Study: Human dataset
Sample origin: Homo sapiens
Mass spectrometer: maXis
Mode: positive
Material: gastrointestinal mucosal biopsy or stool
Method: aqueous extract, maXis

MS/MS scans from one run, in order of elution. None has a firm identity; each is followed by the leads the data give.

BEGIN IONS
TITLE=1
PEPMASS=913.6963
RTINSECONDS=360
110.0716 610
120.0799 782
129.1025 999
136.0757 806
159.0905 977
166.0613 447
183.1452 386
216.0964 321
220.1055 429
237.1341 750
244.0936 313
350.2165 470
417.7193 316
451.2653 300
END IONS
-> Formula: undetermined. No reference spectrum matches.

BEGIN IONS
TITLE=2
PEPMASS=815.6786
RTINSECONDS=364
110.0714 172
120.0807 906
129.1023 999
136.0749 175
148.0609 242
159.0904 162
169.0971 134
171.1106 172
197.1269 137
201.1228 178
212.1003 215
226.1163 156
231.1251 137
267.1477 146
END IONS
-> Formula: undetermined. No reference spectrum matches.

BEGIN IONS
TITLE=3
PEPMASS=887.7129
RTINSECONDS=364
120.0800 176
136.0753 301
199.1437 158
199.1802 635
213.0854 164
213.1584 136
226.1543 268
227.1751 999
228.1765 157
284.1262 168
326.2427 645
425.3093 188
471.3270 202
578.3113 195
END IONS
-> Formula: undetermined. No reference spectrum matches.

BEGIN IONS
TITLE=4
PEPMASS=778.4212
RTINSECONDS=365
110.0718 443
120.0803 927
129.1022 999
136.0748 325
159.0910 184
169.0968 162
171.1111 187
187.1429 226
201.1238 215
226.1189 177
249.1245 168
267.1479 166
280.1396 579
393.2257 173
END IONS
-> Small ions: 159.0910 C10H11N2+. Possible markers: 159.0910 (tryptophan immonium). Formula: undetermined. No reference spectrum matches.

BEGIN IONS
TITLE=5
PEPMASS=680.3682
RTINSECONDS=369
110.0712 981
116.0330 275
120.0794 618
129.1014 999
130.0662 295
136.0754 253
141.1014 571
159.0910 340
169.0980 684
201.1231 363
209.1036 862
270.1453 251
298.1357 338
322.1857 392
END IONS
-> Small ions: 159.0910 C10H11N2+, 116.0330 C4H6NO3+. Possible markers: 159.0910 (tryptophan immonium). Formula: undetermined. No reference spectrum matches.

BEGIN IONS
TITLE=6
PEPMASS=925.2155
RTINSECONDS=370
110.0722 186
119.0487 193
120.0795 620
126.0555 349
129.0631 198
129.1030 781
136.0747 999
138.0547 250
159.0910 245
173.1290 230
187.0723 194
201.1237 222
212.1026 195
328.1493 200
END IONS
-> Small ions: 159.0910 C10H11N2+, 126.0555 C6H8NO2+. Possible markers: 159.0910 (tryptophan immonium). Formula: undetermined. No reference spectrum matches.

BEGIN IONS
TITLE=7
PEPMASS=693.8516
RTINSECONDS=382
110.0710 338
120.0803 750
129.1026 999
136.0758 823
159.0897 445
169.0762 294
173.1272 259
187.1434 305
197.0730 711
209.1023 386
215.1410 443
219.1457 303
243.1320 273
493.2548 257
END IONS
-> Small ions: 136.0758 C8H10NO+. Possible markers: 136.0758 (tyrosine immonium). Formula: undetermined. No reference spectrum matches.

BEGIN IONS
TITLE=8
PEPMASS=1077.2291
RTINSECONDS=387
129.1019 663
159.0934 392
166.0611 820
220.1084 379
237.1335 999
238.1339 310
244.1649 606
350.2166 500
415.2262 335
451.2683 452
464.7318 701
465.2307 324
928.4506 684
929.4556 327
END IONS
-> Formula: undetermined. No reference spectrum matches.

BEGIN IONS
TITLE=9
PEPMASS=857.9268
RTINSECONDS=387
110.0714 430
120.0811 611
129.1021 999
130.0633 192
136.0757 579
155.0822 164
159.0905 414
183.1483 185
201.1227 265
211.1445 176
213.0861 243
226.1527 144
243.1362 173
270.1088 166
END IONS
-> Formula: undetermined. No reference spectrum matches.

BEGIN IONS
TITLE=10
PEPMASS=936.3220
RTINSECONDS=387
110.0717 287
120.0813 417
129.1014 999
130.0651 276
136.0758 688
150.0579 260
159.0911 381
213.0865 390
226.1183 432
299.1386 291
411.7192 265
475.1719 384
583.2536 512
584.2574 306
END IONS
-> Small ions: 159.0911 C10H11N2+, 136.0758 C8H10NO+, 130.0651 C9H8N+. Possible markers: 159.0911 (tryptophan immonium), 136.0758 (tyrosine immonium), 130.0651 (indole methylene). Formula: undetermined. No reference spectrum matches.

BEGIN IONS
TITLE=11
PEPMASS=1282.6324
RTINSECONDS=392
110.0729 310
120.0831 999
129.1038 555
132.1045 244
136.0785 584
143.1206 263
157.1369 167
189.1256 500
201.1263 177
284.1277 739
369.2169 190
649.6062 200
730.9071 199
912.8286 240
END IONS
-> Ion formula probably C59H88N13O19+. Some main peaks are unassigned, so the spectrum may be mixed.

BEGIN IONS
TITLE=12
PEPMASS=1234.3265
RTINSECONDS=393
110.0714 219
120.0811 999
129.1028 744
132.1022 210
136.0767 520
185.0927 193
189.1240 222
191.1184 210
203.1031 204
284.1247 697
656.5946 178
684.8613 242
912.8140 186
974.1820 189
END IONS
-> Small ions: 132.1022 C6H14NO2+. Formula: undetermined. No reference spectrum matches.

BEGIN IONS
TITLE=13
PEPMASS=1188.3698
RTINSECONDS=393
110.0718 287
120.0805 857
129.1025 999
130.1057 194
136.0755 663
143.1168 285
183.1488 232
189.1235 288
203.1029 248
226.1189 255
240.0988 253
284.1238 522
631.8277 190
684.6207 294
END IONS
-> Formula: undetermined. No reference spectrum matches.

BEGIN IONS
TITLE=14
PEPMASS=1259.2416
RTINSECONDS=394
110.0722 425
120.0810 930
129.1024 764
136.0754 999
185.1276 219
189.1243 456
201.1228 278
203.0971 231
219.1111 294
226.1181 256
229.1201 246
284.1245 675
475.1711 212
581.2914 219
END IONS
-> Formula: undetermined. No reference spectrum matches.

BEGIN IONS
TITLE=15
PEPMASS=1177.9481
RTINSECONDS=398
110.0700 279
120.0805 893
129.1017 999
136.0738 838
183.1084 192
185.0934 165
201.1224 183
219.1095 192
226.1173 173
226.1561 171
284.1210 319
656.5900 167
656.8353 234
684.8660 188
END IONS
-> Formula: undetermined. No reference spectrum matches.

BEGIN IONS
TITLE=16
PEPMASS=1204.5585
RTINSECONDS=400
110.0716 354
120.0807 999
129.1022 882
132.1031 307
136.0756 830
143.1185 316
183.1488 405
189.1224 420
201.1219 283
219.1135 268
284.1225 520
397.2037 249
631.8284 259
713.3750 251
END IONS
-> Small ions: 143.1185 C7H15N2O+. Formula: undetermined. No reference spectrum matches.

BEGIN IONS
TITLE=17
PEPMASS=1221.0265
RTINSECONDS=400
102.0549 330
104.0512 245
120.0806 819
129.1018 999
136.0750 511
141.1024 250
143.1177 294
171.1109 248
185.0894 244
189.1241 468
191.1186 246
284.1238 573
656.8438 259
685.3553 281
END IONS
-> Small ions: 141.1024 C7H13N2O+, 102.0549 C4H8NO2+. Formula: undetermined. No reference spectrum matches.

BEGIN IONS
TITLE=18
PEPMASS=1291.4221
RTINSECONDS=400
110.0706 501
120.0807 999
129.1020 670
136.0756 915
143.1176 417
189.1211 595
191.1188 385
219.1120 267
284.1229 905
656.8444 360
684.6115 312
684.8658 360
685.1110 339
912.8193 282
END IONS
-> Small ions: 110.0706 C5H8N3+. Possible markers: 110.0706 (histidine immonium). Formula: undetermined. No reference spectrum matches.

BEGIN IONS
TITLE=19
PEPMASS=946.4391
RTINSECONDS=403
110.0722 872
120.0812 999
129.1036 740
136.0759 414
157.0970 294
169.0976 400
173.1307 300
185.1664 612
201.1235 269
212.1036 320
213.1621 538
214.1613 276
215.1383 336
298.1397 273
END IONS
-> Small ions: 136.0759 C8H10NO+. Possible markers: 136.0759 (tyrosine immonium). Formula: undetermined. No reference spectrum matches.

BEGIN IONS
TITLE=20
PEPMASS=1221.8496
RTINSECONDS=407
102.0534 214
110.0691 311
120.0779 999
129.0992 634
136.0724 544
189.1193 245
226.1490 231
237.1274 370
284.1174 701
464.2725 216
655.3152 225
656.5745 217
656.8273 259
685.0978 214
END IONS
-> Ion C61H113N12O13+, likely [M+NH4]+ of C61H109N11O13; structure open. Likely class: Peptidomimetics.
Assigned peaks: 237.1274 = C17H17O+; 284.1174 = C19H14N3+
Chance of each structure for C61H109N11O13 [M+NH4]+: CC=CCC(C)C(O)C1C(=O)NC(CC)C(=O)N(C)CC(=O)N(C)C(CC(C)C)C(=O)NC(C(C)O)C(=O)N(C)C(CC(C)C)C(=O)NC(C)C(=O)NC(C)C(=O)N(C)C(CC(C)C)C(=O)N(C)C(CC(C)C)C(=O)N(C)C(C(C)C)C(=O)N1C, p=18%; CC=CCC(C)C(O)C1C(=O)NC(CC)C(=O)N(C)CC(=O)N(C)C(CC(C)C)C(=O)NC(C(C)C)C(=O)N(C)C(CC(C)C)C(=O)NC(C)C(=O)NC(C)C(=O)N(C)C(CC(C)C)C(=O)N(C)C(CC(C)C)C(=O)N(C)C(C(C)O)C(=O)N1C, p=11%; CCC1NC(=O)C(C(O)C(C)CC=CO)N(C)C(=O)C(C(C)C)N(C)C(=O)C(CC(C)C)N(C)C(=O)C(CC(C)C)N(C)C(=O)C(C)NC(=O)C(C)NC(=O)C(CC(C)C)N(C)C(=O)C(C(C)C)NC(=O)C(CC(C)C)N(C)C(=O)CN(C)C1=O, p=8%; CC=CCC(C)C(O)C1C(=O)NC(CC)C(=O)N(C)CC(=O)N(C)C(C(C)CC)C(=O)NC(C(C)C)C(=O)N(C)C(CC(C)C)C(=O)NC(C)C(=O)NC(C)C(=O)NC(CC(C)(C)O)C(=O)N(C)C(CC(C)C)C(=O)N(C)C(C(C)C)C(=O)N1C, p=6%; CC=CCC(C)C(O)C1C(=O)NC(CC)C(=O)N(C)CC(=O)N(CC)C(C(C)O)C(=O)NC(C(C)C)C(=O)N(C)C(CC(C)C)C(=O)NC(C)C(=O)NC(C)C(=O)N(C)C(CC(C)C)C(=O)N(C)C(CC(C)C)C(=O)N(C)C(C(C)C)C(=O)N1C, p=5%; something else, p=52%

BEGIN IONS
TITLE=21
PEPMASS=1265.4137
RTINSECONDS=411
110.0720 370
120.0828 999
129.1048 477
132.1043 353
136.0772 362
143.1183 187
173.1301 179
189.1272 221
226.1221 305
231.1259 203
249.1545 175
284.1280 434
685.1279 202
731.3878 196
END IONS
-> Small ions: 143.1183 C7H15N2O+. Formula: undetermined. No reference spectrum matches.

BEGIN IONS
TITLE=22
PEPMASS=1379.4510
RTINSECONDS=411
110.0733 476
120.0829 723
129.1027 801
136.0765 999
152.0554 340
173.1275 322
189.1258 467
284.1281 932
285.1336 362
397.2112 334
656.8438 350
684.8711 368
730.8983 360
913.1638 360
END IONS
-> Small ions: 136.0765 C8H10NO+. Possible markers: 136.0765 (tyrosine immonium). Formula: undetermined. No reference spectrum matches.

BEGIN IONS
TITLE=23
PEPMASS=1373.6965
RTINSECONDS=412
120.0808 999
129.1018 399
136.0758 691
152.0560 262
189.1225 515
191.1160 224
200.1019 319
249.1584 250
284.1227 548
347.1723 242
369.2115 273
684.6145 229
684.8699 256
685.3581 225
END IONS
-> Formula: undetermined. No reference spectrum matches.

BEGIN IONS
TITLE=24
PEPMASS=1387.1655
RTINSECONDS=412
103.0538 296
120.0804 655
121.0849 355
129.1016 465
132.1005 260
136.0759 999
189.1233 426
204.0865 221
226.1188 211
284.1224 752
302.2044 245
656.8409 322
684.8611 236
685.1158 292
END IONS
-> Small ions: 136.0759 C8H10NO+, 121.0849 C5H13O3+, 103.0538 C8H7+. Possible markers: 136.0759 (tyrosine immonium). Formula: undetermined. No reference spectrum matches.

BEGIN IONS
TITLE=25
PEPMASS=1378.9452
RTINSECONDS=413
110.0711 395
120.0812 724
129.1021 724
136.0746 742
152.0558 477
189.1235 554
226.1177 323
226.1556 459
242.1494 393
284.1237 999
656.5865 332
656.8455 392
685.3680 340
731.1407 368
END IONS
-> Formula: undetermined. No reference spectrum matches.

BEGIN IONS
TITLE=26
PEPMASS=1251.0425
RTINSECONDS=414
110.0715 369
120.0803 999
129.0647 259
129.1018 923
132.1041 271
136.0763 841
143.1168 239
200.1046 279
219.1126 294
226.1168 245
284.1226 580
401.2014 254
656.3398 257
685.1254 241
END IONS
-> Small ions: 136.0763 C8H10NO+. Possible markers: 136.0763 (tyrosine immonium). Formula: undetermined. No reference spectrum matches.

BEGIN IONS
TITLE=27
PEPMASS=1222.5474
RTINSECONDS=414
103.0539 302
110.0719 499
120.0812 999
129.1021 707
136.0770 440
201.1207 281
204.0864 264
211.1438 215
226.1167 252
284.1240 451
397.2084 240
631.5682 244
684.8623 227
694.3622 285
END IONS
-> Small ions: 103.0539 C8H7+. Formula: undetermined. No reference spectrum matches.

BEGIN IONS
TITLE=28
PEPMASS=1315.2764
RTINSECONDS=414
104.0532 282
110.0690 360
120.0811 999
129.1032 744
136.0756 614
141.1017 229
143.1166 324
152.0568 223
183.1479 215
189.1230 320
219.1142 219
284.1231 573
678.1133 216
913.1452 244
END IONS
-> Formula: undetermined. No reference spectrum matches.

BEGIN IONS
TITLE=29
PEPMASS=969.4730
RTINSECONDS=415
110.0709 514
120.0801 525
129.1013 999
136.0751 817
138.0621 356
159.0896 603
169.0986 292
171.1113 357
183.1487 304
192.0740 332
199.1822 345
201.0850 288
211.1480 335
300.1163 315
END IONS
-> Formula: undetermined. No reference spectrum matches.
